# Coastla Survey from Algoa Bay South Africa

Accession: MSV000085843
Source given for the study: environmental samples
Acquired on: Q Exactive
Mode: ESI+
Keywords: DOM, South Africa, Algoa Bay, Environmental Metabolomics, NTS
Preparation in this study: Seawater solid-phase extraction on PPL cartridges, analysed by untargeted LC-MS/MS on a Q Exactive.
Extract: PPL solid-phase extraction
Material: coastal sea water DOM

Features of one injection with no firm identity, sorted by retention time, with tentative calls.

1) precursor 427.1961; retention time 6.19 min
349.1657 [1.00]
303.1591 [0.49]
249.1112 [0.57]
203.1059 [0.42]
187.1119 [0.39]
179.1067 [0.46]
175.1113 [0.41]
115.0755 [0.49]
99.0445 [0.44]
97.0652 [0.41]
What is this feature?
Ion C21H31O9+, likely [M+H]+ of C21H30O9; structure open. Estimated probability 0.84.
Peak formulas, by exact mass: 97.0652 C6H9O+ | 99.0445 C5H7O2+ | 115.0755 C6H11O2+ | 175.1113 C12H15O+ | 179.1067 C11H15O2+ | 187.1119 C13H15O+ | 303.1591 C18H23O4+ | 349.1657 C19H25O6+ (C2H6O3 lost)

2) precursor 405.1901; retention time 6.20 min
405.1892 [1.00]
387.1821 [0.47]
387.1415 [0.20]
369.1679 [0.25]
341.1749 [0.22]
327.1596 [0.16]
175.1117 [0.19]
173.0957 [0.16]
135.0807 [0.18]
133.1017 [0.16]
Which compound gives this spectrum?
Ion C22H29O7+, likely [M+H]+ of C22H28O7; structure open. Estimated probability 0.84.
Peak formulas, by exact mass: 133.1017 C10H13+ | 173.0957 C12H13O+ | 175.1117 C12H15O+ | 327.1596 C20H23O4+ (C2H6O3 lost) | 341.1749 C21H25O4+ (CH2O2 + H2O lost) | 387.1821 C22H27O6+ (H2O lost) | 405.1892 C22H29O7+ precursor

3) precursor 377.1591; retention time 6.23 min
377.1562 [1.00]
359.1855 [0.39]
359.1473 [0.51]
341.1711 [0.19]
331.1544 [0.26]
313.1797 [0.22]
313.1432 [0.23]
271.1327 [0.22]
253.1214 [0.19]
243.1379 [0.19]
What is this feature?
Losses from the precursor: CH2O2 to 331.1544, CH2O2 + H2O to 313.1432.

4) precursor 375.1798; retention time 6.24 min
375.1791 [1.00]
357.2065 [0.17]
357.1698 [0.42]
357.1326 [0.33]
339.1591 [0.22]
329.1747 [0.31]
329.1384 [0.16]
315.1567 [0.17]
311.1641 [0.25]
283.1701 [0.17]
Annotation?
Ion C21H27O6+, likely [M+H]+ of C21H26O6; structure open. Estimated probability 0.83.
Peak formulas, by exact mass: 283.1701 C19H23O2+ (C2H4O4 lost) | 311.1641 C20H23O3+ (CH2O2 + H2O lost) | 329.1384 C19H21O5+ (C2H6O lost) | 329.1747 C20H25O4+ (CH2O2 lost) | 339.1591 C21H23O4+ (2 H2O lost) | 357.1698 C21H25O5+ (H2O lost) | 375.1791 C21H27O6+ precursor

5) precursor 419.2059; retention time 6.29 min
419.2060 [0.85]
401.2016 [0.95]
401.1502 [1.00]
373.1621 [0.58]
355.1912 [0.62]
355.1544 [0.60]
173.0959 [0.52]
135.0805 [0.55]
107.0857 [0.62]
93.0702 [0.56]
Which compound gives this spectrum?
Composition C23H31O7+; not identified further. This ion alone may not settle the call.

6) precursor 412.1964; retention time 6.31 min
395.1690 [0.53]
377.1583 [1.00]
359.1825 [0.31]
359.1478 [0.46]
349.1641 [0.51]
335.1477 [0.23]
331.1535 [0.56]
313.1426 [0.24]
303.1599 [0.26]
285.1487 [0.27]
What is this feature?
Ion C20H30NO8+, likely [M+NH4]+ of C20H26O8; structure open.

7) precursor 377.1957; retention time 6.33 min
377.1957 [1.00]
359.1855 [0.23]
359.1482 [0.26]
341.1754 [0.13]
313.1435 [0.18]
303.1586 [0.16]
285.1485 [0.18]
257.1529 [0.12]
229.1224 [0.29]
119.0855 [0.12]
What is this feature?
Ion C21H29O6+, likely [M+H]+ of C21H28O6; structure open. Estimated probability 0.81.
Structure candidates for C21H28O6 [M+H]+, most likely first: C=C(C)C1CC=C(C(=O)OCC)CC(=O)CC2(C)CC(=O)C(CC(=O)C1)O2 7% | COC1=C(C)C2CC(=O)OC3CC4C(C)CC(=O)C(O)C4(C)C(C1=O)C32C 3% | something else 90%
Peak formulas, by exact mass: 119.0855 C9H11+ | 229.1224 C15H17O2+ | 285.1485 C18H21O3+ (C3H8O3 lost) | 313.1435 C19H21O4+ (C2H8O2 lost) | 341.1754 C21H25O4+ (2 H2O lost) | 359.1855 C21H27O5+ (H2O lost) | 377.1957 C21H29O6+ precursor

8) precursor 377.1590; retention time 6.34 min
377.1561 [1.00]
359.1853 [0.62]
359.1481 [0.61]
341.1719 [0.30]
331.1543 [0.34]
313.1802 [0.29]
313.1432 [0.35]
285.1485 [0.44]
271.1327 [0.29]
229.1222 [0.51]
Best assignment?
Losses from the precursor: CH2O2 to 331.1543, CH2O2 + H2O to 313.1432.
